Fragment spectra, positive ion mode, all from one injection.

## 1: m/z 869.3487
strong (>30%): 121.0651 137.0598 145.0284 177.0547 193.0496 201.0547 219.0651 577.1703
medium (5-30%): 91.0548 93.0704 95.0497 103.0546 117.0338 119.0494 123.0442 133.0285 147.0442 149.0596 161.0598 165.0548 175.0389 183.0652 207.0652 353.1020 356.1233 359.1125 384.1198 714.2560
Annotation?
By mass alone: 123.0442 C7H7O2+, 121.0651 C8H9O+, 103.0546 C8H7+, 95.0497 C6H7O+, 93.0704 C7H9+, 91.0548 C7H7+. Often a marker: 91.0548 (benzyl or tropylium); isomers are possible. Energy setting: 27.5.

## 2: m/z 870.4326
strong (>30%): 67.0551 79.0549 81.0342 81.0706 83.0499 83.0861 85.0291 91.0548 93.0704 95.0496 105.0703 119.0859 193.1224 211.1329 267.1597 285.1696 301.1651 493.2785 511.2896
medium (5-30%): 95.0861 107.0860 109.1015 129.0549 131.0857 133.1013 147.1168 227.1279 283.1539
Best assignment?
Ion formula probably C39H68NO20+. Energy setting: 27.5.
Annotated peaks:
67.0551 C5H7+
79.0549 C6H7+
81.0342 C5H5O+
81.0706 C6H9+
83.0499 C5H7O+
83.0861 C6H11+
85.0291 C4H5O2+
91.0548 C7H7+
93.0704 C7H9+
95.0496 C6H7O+
95.0861 C7H11+
105.0703 C8H9+
107.0860 C8H11+
109.1015 C8H13+
119.0859 C9H11+
129.0549 C6H9O3+
131.0857 C10H11+
133.1013 C10H13+
147.1168 C11H15+
193.1224 C12H17O2+
211.1329 C12H19O3+
227.1279 C12H19O4+
267.1597 C15H23O4+
283.1539 C15H23O5+
285.1696 C15H25O5+
301.1651 C15H25O6+
511.2896 C27H43O9+

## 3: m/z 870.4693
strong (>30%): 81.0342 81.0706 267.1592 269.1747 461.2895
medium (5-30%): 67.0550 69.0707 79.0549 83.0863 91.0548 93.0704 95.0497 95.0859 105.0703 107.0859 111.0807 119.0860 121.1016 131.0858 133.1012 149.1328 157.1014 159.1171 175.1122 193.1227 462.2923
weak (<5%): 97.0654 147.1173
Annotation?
Ion C40H72NO19+, likely [M+NH4]+ of C40H68O19; structure open. (p = 0.75). Energy setting: 27.5.
Annotated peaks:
67.0550 C5H7+
69.0707 C5H9+
79.0549 C6H7+
81.0342 C5H5O+
81.0706 C6H9+
83.0863 C6H11+
91.0548 C7H7+
93.0704 C7H9+
95.0497 C6H7O+
95.0859 C7H11+
97.0654 C6H9O+
105.0703 C8H9+
107.0859 C8H11+
111.0807 C7H11O+
119.0860 C9H11+
121.1016 C9H13+
131.0858 C10H11+
133.1012 C10H13+
147.1173 C11H15+
149.1328 C11H17+
157.1014 C12H13+
159.1171 C12H15+
175.1122 C12H15O+
193.1227 C12H17O2+
267.1592 C15H23O4+
269.1747 C15H25O4+
461.2895 C27H41O6+

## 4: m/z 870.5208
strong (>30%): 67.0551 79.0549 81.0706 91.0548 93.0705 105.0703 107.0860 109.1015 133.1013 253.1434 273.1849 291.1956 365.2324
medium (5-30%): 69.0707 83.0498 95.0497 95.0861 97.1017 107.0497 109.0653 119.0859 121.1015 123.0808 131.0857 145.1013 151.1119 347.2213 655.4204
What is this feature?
By mass alone: 151.1119 C10H15O+, 145.1013 C11H13+, 133.1013 C10H13+, 131.0857 C10H11+, 123.0808 C8H11O+, 121.1015 C9H13+, 119.0859 C9H11+, 109.1015 C8H13+, 109.0653 C7H9O+, 107.0860 C8H11+, 107.0497 C7H7O+, 105.0703 C8H9+, 97.1017 C7H13+, 95.0861 C7H11+, 95.0497 C6H7O+, 93.0705 C7H9+, 91.0548 C7H7+. Often a marker: 91.0548 (benzyl or tropylium); isomers are possible. Energy setting: 27.5.

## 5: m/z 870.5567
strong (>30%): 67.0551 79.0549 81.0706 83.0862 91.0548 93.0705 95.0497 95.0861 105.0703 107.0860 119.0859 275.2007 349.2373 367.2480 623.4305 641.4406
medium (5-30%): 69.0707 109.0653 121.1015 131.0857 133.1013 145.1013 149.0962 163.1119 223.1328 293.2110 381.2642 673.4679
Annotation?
By mass alone: 163.1119 C11H15O+, 149.0962 C10H13O+, 145.1013 C11H13+, 133.1013 C10H13+, 131.0857 C10H11+, 121.1015 C9H13+, 119.0859 C9H11+, 109.0653 C7H9O+, 107.0860 C8H11+, 105.0703 C8H9+, 95.0861 C7H11+, 95.0497 C6H7O+, 93.0705 C7H9+, 91.0548 C7H7+. Often a marker: 91.0548 (benzyl or tropylium); isomers are possible. Energy setting: 27.5.

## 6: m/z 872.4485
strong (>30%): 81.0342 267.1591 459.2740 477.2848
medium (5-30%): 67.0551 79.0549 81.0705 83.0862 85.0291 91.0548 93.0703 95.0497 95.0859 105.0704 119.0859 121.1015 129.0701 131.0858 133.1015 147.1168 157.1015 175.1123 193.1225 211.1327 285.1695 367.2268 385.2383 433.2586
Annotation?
By mass alone: 157.1015 C12H13+, 147.1168 C11H15+, 133.1015 C10H13+, 131.0858 C10H11+, 129.0701 C10H9+, 121.1015 C9H13+, 119.0859 C9H11+, 105.0704 C8H9+, 95.0859 C7H11+, 95.0497 C6H7O+, 93.0703 C7H9+, 91.0548 C7H7+. Often a marker: 91.0548 (benzyl or tropylium); isomers are possible. Energy setting: 27.5.

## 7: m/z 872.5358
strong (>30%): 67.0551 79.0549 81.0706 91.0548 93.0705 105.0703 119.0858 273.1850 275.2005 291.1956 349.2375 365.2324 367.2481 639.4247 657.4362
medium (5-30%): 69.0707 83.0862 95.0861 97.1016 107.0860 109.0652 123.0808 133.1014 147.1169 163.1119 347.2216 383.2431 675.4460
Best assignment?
By mass alone: 163.1119 C11H15O+, 147.1169 C11H15+, 133.1014 C10H13+, 123.0808 C8H11O+, 119.0858 C9H11+, 109.0652 C7H9O+, 107.0860 C8H11+, 105.0703 C8H9+, 97.1016 C7H13+, 95.0861 C7H11+, 93.0705 C7H9+, 91.0548 C7H7+. Often a marker: 91.0548 (benzyl or tropylium); isomers are possible. Energy setting: 27.5.

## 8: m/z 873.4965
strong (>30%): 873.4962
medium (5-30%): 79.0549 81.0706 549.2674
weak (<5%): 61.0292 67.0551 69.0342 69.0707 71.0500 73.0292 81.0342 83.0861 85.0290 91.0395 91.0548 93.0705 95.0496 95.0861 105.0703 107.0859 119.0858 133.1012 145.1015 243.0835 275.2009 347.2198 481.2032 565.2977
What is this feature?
By mass alone: 145.1015 C11H13+, 133.1012 C10H13+, 119.0858 C9H11+, 107.0859 C8H11+, 105.0703 C8H9+, 95.0861 C7H11+, 95.0496 C6H7O+, 93.0705 C7H9+, 91.0548 C7H7+, 91.0395 C3H7O3+, 85.0290 C4H5O2+, 83.0861 C6H11+. Often a marker: 91.0548 (benzyl or tropylium); isomers are possible. Energy setting: 27.5.

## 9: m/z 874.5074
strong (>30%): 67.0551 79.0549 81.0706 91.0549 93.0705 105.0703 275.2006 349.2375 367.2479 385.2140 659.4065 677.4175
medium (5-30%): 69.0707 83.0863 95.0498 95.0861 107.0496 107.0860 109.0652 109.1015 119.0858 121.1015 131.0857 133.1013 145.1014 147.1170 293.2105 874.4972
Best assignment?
By mass alone: 147.1170 C11H15+, 145.1014 C11H13+, 133.1013 C10H13+, 131.0857 C10H11+, 121.1015 C9H13+, 119.0858 C9H11+, 109.1015 C8H13+, 109.0652 C7H9O+, 107.0860 C8H11+, 107.0496 C7H7O+, 105.0703 C8H9+, 95.0861 C7H11+, 95.0498 C6H7O+, 93.0705 C7H9+, 91.0549 C7H7+. Often a marker: 91.0549 (benzyl or tropylium); isomers are possible. Energy setting: 27.5.

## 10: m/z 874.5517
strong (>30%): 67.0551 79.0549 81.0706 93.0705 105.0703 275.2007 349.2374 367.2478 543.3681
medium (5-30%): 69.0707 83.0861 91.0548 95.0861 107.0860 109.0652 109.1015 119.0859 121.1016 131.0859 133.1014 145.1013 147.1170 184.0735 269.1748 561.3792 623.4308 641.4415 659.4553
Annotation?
By mass alone: 147.1170 C11H15+, 145.1013 C11H13+, 133.1014 C10H13+, 131.0859 C10H11+, 121.1016 C9H13+, 119.0859 C9H11+, 109.1015 C8H13+, 109.0652 C7H9O+, 107.0860 C8H11+, 105.0703 C8H9+, 95.0861 C7H11+, 93.0705 C7H9+, 91.0548 C7H7+, 83.0861 C6H11+. Often a marker: 91.0548 (benzyl or tropylium); isomers are possible. Energy setting: 27.5.

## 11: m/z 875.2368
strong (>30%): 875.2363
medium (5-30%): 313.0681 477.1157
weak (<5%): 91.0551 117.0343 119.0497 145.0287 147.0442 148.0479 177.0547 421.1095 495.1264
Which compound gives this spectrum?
Ion formula probably C42H44NaO19+. (p = 0.63). Energy setting: 27.5.
Annotated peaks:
91.0551 C7H7+
117.0343 C8H5O+
119.0497 C8H7O+
145.0287 C9H5O2+
147.0442 C9H7O2+
177.0547 C10H9O3+
313.0681 C15H14NaO6+
477.1157 C24H22NaO9+
495.1264 C24H24NaO10+
875.2363 C42H44NaO19+ precursor
Ranked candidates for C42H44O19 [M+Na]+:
COc1cc(C=CC(=O)OCC2OC(COC(=O)C=Cc3ccc(O)cc3)(OC3OC(CO)C(O)C(O)C3OC(C)=O)C(OC(=O)C=Cc3ccc(O)cc3)C2O)ccc1O (14%)
other (86%)

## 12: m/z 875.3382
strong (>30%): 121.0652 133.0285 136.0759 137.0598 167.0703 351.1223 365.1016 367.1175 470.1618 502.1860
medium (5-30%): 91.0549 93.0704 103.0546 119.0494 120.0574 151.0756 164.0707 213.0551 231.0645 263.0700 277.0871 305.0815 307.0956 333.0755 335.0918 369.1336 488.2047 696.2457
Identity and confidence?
By mass alone: 151.0756 C9H11O2+, 136.0759 C8H10NO+, 121.0652 C8H9O+, 103.0546 C8H7+, 93.0704 C7H9+. Often a marker: 136.0759 (tyrosine immonium); isomers are possible. Energy setting: 27.5.

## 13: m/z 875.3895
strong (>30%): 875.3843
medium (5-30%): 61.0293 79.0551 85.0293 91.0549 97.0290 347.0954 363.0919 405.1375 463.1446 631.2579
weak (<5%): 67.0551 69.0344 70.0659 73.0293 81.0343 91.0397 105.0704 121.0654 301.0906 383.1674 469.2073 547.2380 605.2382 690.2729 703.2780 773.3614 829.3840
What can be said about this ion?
Precursor loses CH2O2 to 829.3840. By mass alone: 121.0654 C8H9O+, 105.0704 C8H9+, 97.0290 C5H5O2+. Energy setting: 27.5.

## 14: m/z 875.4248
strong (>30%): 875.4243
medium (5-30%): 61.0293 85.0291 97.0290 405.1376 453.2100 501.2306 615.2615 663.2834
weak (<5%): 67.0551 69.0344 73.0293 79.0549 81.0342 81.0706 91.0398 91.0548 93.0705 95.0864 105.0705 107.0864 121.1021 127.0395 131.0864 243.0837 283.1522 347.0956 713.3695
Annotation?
By mass alone: 127.0395 C6H7O3+, 105.0705 C8H9+, 97.0290 C5H5O2+, 93.0705 C7H9+, 91.0548 C7H7+. Often a marker: 91.0548 (benzyl or tropylium); isomers are possible. Energy setting: 27.5.

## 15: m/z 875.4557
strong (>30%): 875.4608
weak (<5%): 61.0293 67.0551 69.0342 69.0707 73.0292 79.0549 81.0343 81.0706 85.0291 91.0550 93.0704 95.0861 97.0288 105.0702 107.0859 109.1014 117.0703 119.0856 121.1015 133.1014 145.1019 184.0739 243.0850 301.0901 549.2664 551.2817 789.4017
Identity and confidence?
By mass alone: 145.1019 C11H13+, 133.1014 C10H13+, 121.1015 C9H13+, 119.0856 C9H11+, 117.0703 C9H9+, 109.1014 C8H13+, 107.0859 C8H11+, 105.0702 C8H9+, 97.0288 C5H5O2+, 95.0861 C7H11+, 93.0704 C7H9+. Energy setting: 27.5.

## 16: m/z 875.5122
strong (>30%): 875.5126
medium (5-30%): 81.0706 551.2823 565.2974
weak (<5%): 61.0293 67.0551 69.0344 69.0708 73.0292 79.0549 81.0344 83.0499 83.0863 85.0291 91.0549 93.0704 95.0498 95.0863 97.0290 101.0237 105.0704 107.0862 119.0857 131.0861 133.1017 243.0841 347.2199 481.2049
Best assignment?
Ion formula probably C46H76NaO14+. (p = 0.59). Energy setting: 27.5.
Annotated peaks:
61.0293 C2H5O2+
67.0551 C5H7+
69.0344 C4H5O+
69.0708 C5H9+
73.0292 C3H5O2+
79.0549 C6H7+
81.0344 C5H5O+
81.0706 C6H9+
83.0499 C5H7O+
83.0863 C6H11+
85.0291 C4H5O2+
91.0549 C7H7+
93.0704 C7H9+
95.0498 C6H7O+
95.0863 C7H11+
97.0290 C5H5O2+
101.0237 C4H5O3+
105.0704 C8H9+
107.0862 C8H11+
119.0857 C9H11+
131.0861 C10H11+
133.1017 C10H13+
243.0841 C9H16NaO6+
347.2199 C19H32NaO4+
481.2049 C22H34NaO10+
551.2823 C27H44NaO10+
565.2974 C28H46NaO10+
875.5126 C46H76NaO14+ precursor

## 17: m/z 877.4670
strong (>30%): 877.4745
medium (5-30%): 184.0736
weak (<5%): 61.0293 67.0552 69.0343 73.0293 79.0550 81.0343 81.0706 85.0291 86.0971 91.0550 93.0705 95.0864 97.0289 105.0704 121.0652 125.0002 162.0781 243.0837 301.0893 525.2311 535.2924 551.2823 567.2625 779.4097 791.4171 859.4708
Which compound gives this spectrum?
By mass alone: 162.0781 C7H8N5+, 121.0652 C8H9O+, 105.0704 C8H9+, 97.0289 C5H5O2+, 93.0705 C7H9+. Energy setting: 27.5.

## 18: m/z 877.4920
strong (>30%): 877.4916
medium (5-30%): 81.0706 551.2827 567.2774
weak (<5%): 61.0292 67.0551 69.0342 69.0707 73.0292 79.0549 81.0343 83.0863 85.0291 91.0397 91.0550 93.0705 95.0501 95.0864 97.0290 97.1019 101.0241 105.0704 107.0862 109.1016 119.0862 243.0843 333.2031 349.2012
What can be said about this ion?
By mass alone: 119.0862 C9H11+, 109.1016 C8H13+, 105.0704 C8H9+, 97.0290 C5H5O2+, 93.0705 C7H9+. Energy setting: 27.5.

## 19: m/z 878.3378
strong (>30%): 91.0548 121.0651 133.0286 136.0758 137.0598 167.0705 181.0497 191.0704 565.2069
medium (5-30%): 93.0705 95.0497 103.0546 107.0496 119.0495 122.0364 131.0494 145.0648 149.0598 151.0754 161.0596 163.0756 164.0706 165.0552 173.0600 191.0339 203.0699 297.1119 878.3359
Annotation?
By mass alone: 167.0705 C9H11O3+, 136.0758 C8H10NO+, 121.0651 C8H9O+, 107.0496 C7H7O+, 103.0546 C8H7+, 95.0497 C6H7O+, 93.0705 C7H9+, 91.0548 C7H7+. Often a marker: 136.0758 (tyrosine immonium), 91.0548 (benzyl or tropylium); isomers are possible. Energy setting: 27.5.

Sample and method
Study organism: Persicaria chinensis
Acquired on: Q Exactive
Study: Reference metabolome of Persicaria chinensis, several tissues, redundant spectra removed
